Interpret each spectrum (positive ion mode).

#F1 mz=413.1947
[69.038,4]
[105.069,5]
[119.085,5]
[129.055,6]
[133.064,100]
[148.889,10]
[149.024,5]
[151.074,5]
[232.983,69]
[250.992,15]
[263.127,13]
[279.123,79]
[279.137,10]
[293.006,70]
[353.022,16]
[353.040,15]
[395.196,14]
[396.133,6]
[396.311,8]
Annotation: Low-mass fragments fit 129.055 C6H9O3+, 119.085 C9H11+. RT 0.9 min.

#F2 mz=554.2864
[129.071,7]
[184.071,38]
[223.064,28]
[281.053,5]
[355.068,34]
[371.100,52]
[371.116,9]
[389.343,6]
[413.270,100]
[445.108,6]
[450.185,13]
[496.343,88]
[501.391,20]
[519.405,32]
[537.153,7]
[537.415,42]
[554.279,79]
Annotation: Neutral losses: C2H8NO4P to 413.270. Low-mass fragments fit 129.071 C10H9+. RT 1.5 min.

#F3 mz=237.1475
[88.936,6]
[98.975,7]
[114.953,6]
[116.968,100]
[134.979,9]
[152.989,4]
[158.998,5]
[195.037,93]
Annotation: Ion formula probably C14H21O3+. The call may need more than this one scan. Some main peaks are unassigned, so the spectrum may be mixed. RT 1.5 min.

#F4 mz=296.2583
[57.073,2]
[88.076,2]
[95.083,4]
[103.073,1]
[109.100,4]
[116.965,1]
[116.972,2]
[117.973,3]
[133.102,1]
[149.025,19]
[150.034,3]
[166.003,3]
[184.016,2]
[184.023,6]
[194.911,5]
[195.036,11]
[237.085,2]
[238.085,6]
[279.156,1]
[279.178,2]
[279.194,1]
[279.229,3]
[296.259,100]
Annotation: Ion formula probably C18H34NO2+. RT 1.5 min.

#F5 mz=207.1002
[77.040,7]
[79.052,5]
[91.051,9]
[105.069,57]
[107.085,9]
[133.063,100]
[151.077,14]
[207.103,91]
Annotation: Ion formula probably C12H15O3+. The call may need more than this one scan. RT 1.6 min.

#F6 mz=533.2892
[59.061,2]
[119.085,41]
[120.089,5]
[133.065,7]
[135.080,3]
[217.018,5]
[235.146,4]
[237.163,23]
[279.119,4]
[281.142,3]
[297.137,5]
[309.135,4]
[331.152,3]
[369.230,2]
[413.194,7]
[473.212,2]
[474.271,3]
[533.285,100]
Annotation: Low-mass fragments fit 119.085 C9H11+, 59.061 C2H7N2+. RT 2.4 min.

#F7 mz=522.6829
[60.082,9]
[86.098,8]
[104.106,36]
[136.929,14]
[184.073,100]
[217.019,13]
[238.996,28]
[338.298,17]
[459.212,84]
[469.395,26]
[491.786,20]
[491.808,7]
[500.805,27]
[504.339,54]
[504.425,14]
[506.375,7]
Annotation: Low-mass fragments fit 104.106 C5H14NO+, 60.082 C3H10N+. RT 2.5 min.

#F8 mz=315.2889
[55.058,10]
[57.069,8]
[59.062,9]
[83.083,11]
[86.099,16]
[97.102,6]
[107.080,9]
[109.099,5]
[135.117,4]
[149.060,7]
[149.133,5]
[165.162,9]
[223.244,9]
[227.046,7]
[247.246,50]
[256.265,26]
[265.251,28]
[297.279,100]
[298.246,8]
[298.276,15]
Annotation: Ion C19H39O3+, likely [M+H]+ of C19H38O3; structure open. RT 2.6 min.

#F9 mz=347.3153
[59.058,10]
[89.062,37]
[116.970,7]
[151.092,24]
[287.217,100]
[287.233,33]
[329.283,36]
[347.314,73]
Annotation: Ion formula probably C20H43O4+. RT 2.8 min.

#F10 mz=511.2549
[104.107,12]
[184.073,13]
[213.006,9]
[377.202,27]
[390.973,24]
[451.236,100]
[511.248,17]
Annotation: Neutral losses: C2H4O2 to 451.236. Low-mass fragments fit 104.107 C5H14NO+. RT 2.9 min.

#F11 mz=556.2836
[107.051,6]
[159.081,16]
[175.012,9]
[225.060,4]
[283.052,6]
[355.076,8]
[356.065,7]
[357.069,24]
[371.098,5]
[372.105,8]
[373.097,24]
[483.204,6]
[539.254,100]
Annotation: Formula candidates: C30H42N3O5S+, score 0.19. RT 3.0 min.

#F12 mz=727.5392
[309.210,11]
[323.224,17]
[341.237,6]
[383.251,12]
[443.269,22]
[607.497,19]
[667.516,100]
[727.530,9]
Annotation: Formula candidates: C40H76N2O7P+, score 0.11. RT 3.3 min.

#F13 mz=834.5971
[236.237,17] "C16H30N+"
[264.268,9] "C18H34N+"
[474.465,10] "C32H60NO+"
[492.477,87] "C32H62NO2+"
[510.490,13] "C32H64NO3+"
[654.531,4] "C38H72NO7+"
[774.517,7]
[816.581,100] "C44H82NO12+"
[834.596,82] "C44H84NO13+ precursor"
Annotation: Tentatively the lipid Hex2Cer 32:1;O2 (C44H83NO13, [M+H]+). RT 5.2 min.

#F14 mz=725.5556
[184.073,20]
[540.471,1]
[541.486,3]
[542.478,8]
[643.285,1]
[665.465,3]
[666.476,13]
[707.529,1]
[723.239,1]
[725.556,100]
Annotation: Ion C41H78N2O6P+, likely [M+H]+ of C41H77N2O6P; structure open. RT 5.3 min.

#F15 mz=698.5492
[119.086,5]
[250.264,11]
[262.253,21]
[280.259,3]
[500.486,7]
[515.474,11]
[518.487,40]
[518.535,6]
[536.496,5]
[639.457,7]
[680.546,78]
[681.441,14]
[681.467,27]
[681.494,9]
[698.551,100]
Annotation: Neutral losses: C6H12O6 to 518.487. Low-mass fragments fit 119.086 C9H11+. RT 5.7 min.

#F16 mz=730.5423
[184.074,100] "C5H15NO4P+"
[185.076,19]
[712.580,5]
Annotation: Ion formula probably C40H77NO8P+. Likely class: Glycerophospholipids. RT 6.1 min.

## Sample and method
Sample origin: Homo sapiens
Study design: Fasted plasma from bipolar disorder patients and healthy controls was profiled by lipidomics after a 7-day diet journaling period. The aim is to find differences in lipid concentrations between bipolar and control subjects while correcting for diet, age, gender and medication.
Method: positive mode QTOF
Clinical group: bipolar disorder (type I)
Material: fasted plasma
Study: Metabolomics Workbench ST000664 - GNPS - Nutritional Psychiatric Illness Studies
